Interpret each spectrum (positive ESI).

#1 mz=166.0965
166.0977 (100, C8H12N3O+ (precursor)), 124.0865 (15, C6H10N3+ loss of C2H2O), 125.0869 (6), 108.9997 (3), 151.0169 (2), 124.0439 (2), 125.0649 (2), 149.0820 (1)
What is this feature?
Likely formula C8H11N3O ([M+H]+, ion C8H12N3O+). This scan alone may not settle the call. (p = 0.83). RT 9.3 min.
Possible structures for C8H11N3O [M+H]+ (probability): N-(2,5-dimethylpyrimidin-4-yl)acetamide, CC(=O)Nc1nc(C)ncc1C (in silico) (0.06) | N-(2,6-dimethylpyrimidin-4-yl)acetamide, CC(=O)Nc1cc(C)nc(C)n1 (in silico) (0.05) | N-(4,6-dimethylpyrimidin-2-yl)acetamide, CC(=O)Nc1nc(C)cc(C)n1 (0.05) | none of these (0.84)

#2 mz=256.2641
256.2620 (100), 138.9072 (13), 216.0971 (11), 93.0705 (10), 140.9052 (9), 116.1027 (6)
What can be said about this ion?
The ion is C16H34NO+. This scan alone may not settle the call. RT 7.1 min.

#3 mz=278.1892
278.1902 (100, C20H24N+ (precursor)), 233.1319 (18, C18H17+ loss of C2H7N), 191.0860 (6, C15H11+ loss of C5H13N), 234.1374 (5), 91.0547 (4, C7H7+), 178.0795 (4), 105.0703 (3, C8H9+), 204.0935 (3, C16H12+•), 217.0997 (2), 218.1110 (2), 117.0671 (2), 207.1160 (2, C16H15+ loss of C4H9N), 118.0715 (2), 205.0978 (2)
What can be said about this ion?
The ion is C20H24N+. This scan alone may not settle the call. (p = 0.98). RT 4.2 min.

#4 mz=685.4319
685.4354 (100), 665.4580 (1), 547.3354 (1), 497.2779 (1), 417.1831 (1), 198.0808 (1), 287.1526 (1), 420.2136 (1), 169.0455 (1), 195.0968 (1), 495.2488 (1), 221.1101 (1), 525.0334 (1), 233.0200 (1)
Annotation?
Best ion formula, uncertain: C42H63NaO4P+. Another ion of the same compound would help confirm this. RT 9.9 min.

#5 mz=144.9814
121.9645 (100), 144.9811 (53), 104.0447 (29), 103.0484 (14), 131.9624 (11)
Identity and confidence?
Best ion formula, uncertain: C2H7ClO3P+. This scan alone may not settle the call. Some main peaks are unassigned, so the spectrum may be mixed. RT 8.8 min.

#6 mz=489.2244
105.0701 (100, C8H9+), 369.1694 (35, C22H25O5+), 489.2256 (27, C30H33O6+ (precursor)), 106.0712 (13), 487.3566 (12), 249.1078 (11), 473.3332 (10), 410.0938 (9), 168.0346 (9), 119.0497 (7, C8H7O+), 294.1012 (7), 427.2503 (7), 383.1239 (6), 250.1136 (6)
Which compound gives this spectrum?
Best ion formula, uncertain: C30H33O6+. Another ion of the same compound would help confirm this. (p = 0.66). RT 6.9 min.

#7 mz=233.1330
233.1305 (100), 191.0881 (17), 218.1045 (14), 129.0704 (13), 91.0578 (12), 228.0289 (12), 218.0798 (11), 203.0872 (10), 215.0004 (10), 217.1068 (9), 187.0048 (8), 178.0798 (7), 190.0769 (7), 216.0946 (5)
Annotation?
The ion is C18H17+. This scan alone may not settle the call. RT 4.2 min.

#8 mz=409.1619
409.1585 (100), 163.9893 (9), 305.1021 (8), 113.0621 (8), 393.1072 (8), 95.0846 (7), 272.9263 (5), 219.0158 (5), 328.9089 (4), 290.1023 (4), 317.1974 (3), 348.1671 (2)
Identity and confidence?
Best ion formula, uncertain: C22H26NaO6+. Another ion of the same compound would help confirm this. RT 4.8 min.

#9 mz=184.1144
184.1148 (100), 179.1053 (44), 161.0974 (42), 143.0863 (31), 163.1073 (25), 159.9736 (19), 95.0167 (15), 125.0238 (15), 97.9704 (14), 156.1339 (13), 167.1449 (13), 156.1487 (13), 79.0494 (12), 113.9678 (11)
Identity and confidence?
By mass alone: 143.0863 C11H11+. No confident formula. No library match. RT 3.4 min.

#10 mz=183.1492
183.1488 (100, C10H19N2O+ (precursor)), 156.1374 (55, C9H18NO+ loss of HCN), 159.9666 (18), 157.1390 (8), 81.0692 (6, C6H9+), 136.0070 (6), 178.9975 (4), 158.9873 (4), 165.0994 (4), 142.9594 (3), 132.9690 (3)
What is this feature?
Likely formula C10H18N2O ([M+H]+, ion C10H19N2O+). This scan alone may not settle the call. (p = 0.91). RT 3.4 min.

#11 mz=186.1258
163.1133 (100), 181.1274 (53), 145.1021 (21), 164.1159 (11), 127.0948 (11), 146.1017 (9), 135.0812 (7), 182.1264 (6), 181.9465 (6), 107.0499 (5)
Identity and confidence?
No confident formula. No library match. RT 4.1 min.

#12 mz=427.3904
324.3253 (100, C21H42NO+), 427.3910 (30, C25H51N2O3+ (precursor)), 325.3290 (24)
What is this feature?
[M+H]+ of C25H50N2O3; a weak lead is carboxymethyl-dimethyl-[3-(octadecanoylamino)propyl]azanium, CCCCCCCCCCCCCCCCCC(=O)NCCC[N+](C)(C)CC(=O)[O-] or something close to it. (p = 0.69). RT 6.4 min.
Possible structures for C25H50N2O3 [M+H]+ (probability): carboxymethyl-dimethyl-[3-(octadecanoylamino)propyl]azanium, CCCCCCCCCCCCCCCCCC(=O)NCCC[N+](C)(C)CC(=O)[O-] (0.69) | CC(C)CCCCCCCCCCCCCCC(=O)NCCC[N+](C)(C)CC(=O)[O-] (0.06) | none of these (0.25)

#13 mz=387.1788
105.0700 (100, C8H9+), 106.0726 (14), 121.0651 (13, C8H9O+), 387.1769 (12, C22H27O6+ (precursor)), 147.0641 (9, C6H11O4+), 267.1208 (6, C14H19O5+)
Best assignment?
Likely formula C22H26O6 ([M+H]+, ion C22H27O6+). (p = 0.90). RT 4.8 min.
Possible structures for C22H26O6 [M+H]+ (probability): Cc1ccc(C2OC3COC(c4ccc(C)cc4)OC3C(C(O)CO)O2)cc1 (0.51) | Cc1ccc(C2OCC(C3OC(c4ccc(C)cc4)OC3C(O)CO)O2)cc1 (0.05) | Cc1ccc(C2OCC(C(O)C(O)C3COC(c4ccc(C)cc4)O3)O2)cc1 (0.04) | none of these (0.40)

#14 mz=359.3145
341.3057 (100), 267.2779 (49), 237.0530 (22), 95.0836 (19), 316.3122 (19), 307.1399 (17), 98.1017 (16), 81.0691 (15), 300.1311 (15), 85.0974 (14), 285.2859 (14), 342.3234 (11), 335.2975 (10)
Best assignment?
Probably MG 18:0, C21H42O4, as [M+H]+. Some main peaks are unassigned, so the spectrum may be mixed. RT 7.7 min.

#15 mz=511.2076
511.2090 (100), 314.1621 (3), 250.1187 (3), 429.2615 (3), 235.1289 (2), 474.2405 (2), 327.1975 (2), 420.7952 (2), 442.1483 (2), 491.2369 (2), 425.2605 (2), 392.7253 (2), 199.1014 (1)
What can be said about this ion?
The ion is C30H32NaO6+. Another ion of the same compound would help confirm this. RT 6.9 min.

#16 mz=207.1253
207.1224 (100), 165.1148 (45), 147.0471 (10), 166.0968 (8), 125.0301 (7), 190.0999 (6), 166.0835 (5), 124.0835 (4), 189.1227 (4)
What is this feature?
Likely formula C10H14N4O ([M+H]+, ion C10H15N4O+). RT 8.8 min.

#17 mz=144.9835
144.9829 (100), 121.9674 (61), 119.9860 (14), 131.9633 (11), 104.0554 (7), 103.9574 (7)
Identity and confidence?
Likely chromium adduct ion: CrC2H7NO3+. (p = 0.86). RT 10.0 min.

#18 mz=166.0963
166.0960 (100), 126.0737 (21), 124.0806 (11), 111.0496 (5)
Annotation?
Best ion formula, uncertain: C8H12N3O+. This scan alone may not settle the call. RT 7.6 min.

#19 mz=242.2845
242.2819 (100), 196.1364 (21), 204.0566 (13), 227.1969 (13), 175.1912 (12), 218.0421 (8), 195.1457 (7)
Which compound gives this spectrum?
Best ion formula, uncertain: C16H36N+. RT 5.9 min.

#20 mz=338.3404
338.3407 (100, C22H44NO+ (precursor)), 321.3128 (18, C22H41O+ loss of NH3), 322.3217 (4), 268.2705 (4), 170.1509 (3), 226.2140 (3), 135.1162 (3, C10H15+), 123.1137 (3), 181.1873 (2), 210.0931 (2), 125.1323 (2, C9H17+), 167.1538 (2), 241.2459 (2), 321.3610 (2)
Which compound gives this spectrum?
Probably FA 22:1 amide, C22H43NO, as [M+H]+. (p = 0.89). RT 8.3 min.

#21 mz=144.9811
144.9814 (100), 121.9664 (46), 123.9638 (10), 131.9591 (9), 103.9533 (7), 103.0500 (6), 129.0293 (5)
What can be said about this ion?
Likely inorganic or metal-containing ion. (p = 0.80). RT 9.9 min.

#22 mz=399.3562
296.2940 (100, C19H38NO+), 297.3003 (28), 399.3580 (27, C23H47N2O3+ (precursor)), 298.3035 (4)
What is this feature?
Likely pendecamaine, CCCCCCCCCCCCCCCC(=O)NCCC[N+](C)(C)CC(=O)[O-] or a close isomer (C23H46N2O3, [M+H]+). Likely class: Carboxylic acids and derivatives. (p = 0.80). RT 5.9 min.
Possible structures for C23H46N2O3 [M+H]+ (probability): pendecamaine, CCCCCCCCCCCCCCCC(=O)NCCC[N+](C)(C)CC(=O)[O-] (0.80) | none of these (0.20)

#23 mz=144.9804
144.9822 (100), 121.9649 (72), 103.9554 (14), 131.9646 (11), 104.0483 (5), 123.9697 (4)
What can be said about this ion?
Likely inorganic or metal-containing ion. (p = 0.80). RT 9.4 min.

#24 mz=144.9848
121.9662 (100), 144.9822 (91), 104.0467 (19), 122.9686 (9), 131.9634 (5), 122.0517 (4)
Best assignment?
Best ion formula, uncertain: C5H2N2NaS+. Some main peaks are unassigned, so the spectrum may be mixed. RT 9.1 min.

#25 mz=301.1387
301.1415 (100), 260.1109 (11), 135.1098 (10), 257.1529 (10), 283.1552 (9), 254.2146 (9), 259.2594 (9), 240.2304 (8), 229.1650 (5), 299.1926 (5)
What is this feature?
Best ion formula, uncertain: C16H22NaO4+. This scan alone may not settle the call. RT 6.2 min.

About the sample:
Acquired on: maXis
Study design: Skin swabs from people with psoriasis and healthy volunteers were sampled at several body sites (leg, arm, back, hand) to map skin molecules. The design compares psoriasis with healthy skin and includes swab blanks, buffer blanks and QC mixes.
Run details: run type: blank
Project: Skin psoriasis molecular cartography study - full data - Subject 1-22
Keywords: Skin, Psoriasis
Accession: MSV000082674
